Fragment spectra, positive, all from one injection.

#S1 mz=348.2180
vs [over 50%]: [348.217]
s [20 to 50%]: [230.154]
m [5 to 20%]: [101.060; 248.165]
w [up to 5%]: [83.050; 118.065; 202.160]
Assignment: Ion formula probably C20H30NO4+. Confidence 0.89. RT 314 s.
Peak formulas, by exact mass: 348.217 precursor; 248.165 C15H22NO2+ loss of C5H8O2; 230.154 C15H20NO+ loss of C5H10O3; 202.160 C14H20N+ loss of C6H10O4; 118.065 C8H8N+; 101.060 C5H9O2+; 83.050 C5H7O+
Structure candidates for C20H30NO4 [M]+, most likely first: O=C(O)CCCCCCCC=Cc1cccc[n+]1CCCCC(=O)O (in silico): 13%; O=C(O)CCCCCCCC=Cc1ccc[n+](CCCCC(=O)O)c1 (in silico): 4%; something else: 83%

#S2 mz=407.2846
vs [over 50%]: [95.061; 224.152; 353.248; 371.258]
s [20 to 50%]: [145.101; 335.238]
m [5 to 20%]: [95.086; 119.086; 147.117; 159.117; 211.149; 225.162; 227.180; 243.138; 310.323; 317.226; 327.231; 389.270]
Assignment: Small ions: 159.117 C12H15+, 147.117 C11H15+, 145.101 C11H13+, 119.086 C9H11+, 95.086 C7H11+, 95.061 C5H7N2+. RT 378 s.

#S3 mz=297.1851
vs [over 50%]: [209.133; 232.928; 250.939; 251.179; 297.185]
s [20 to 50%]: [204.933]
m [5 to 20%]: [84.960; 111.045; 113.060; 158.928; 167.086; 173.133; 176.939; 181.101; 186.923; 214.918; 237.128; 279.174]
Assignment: The ion is C20H25O2+. RT 409 s.

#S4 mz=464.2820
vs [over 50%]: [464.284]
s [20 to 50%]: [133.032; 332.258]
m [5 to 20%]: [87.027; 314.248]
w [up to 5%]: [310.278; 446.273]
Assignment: C26H42NO4S+; most likely C26H41NO4S as [M+H]+. No structure assigned. Confidence 0.75. RT 480 s.
Peak formulas, by exact mass: 464.284 precursor; 446.273 C26H40NO3S+ loss of H2O; 332.258 C21H34NO2+ loss of C5H8O2S; 314.248 C21H32NO+ loss of C5H10O3S; 133.032 C5H9O2S+; 87.027 C4H7S+
Structure candidates for C26H41NO4S [M+H]+, most likely first: CSCCC(N=C1CCC2C3CCC4CC(OC(C)=O)CCC4(C)C3CCC12C)C(=O)O: 24%; CSCCC(N=C1CCC2(C)C(CCC3C2CCC2(C)C3CCC2(O)C(C)=O)C1)C(=O)O (in silico): 3%; something else: 73%

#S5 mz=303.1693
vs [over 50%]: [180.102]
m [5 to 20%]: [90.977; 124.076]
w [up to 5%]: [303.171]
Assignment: Ion formula probably C17H23N2O3+. Confidence 0.53. RT 482 s.
Peak formulas, by exact mass: 303.171 precursor; 180.102 C10H14NO2+ loss of C7H9NO; 124.076 C7H10NO+ loss of C10H13NO2

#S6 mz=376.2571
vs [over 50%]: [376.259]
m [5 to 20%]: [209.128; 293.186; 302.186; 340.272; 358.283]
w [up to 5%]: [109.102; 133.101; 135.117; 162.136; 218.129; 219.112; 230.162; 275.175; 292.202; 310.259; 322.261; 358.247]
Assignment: Neutral losses: H2O to 358.247. Small ions: 135.117 C10H15+, 109.102 C8H13+. RT 496 s.

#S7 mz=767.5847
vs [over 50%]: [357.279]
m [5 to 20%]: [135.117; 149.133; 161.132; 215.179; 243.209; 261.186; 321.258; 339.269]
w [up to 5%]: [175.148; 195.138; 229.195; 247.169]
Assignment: Tentatively CC(CCC(=O)OC1CCC2(C)C(CCC3C2CC(O)C2(C)C(C(C)CCC(=O)O)CCC32)C1)C1CCC2C3CCC4CC(O)CCC4(C)C3CC(O)C12C or a related isomer (C48H78O7, [M+H]+). Likely class: Steroids and steroid derivatives. Confidence 0.51. RT 537 s.
Peak formulas, by exact mass: 357.279 C24H37O2+; 339.269 C24H35O+; 321.258 C24H33+; 261.186 C17H25O2+; 247.169 C16H23O2+; 229.195 C17H25+; 195.138 C12H19O2+; 175.148 C13H19+; 161.132 C12H17+; 149.133 C11H17+; 135.117 C10H15+

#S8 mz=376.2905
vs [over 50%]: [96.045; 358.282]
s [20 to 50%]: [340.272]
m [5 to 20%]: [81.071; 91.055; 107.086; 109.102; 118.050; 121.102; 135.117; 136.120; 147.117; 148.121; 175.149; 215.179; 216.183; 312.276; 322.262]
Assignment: Small ions: 147.117 C11H15+, 135.117 C10H15+, 121.102 C9H13+, 118.050 C4H8NO3+, 109.102 C8H13+, 107.086 C8H11+, 96.045 C5H6NO+, 91.055 C7H7+. RT 540 s.

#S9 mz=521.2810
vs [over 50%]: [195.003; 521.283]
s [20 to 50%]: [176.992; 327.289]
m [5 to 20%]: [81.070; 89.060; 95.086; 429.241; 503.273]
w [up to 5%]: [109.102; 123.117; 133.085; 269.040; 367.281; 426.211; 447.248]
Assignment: Small ions: 109.102 C8H13+, 95.086 C7H11+, 89.060 C4H9O2+, 81.070 C6H9+. RT 590 s.

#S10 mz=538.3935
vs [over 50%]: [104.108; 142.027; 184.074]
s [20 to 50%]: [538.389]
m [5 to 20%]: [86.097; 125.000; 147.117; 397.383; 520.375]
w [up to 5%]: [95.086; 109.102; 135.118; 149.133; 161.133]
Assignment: Tentative formulas, best first: C31H56NO4S+, score 0.24. Small ions: 147.117 C11H15+, 104.108 C5H14NO+, 86.097 C5H12N+. Commonly read as 104.108 (choline), though other structures fit. RT 607 s.

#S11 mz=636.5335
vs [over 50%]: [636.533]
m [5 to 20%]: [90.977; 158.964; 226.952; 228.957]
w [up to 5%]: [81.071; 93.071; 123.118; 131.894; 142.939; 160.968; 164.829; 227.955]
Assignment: Likely inorganic or metal-containing ion. Confidence 0.65. RT 780 s.

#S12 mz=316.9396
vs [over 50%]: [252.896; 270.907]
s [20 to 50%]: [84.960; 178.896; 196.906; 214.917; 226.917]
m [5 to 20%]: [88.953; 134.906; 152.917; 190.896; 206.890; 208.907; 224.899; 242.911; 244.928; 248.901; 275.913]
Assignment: Likely inorganic or metal-containing ion. Confidence 0.80. RT 833 s.

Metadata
Organism: Mus musculus
Acquired on: Q Exactive
Preparation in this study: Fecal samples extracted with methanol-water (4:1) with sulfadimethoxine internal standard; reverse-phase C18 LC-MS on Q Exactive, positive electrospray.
Health: healthy
Method: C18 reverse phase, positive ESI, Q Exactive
Extract: methanol-water (4:1)
Material: feces
Treatment: normal chow diet (control)
Time: day 75
Study: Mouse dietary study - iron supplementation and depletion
Keywords: Dietary study, iron, metals
MassIVE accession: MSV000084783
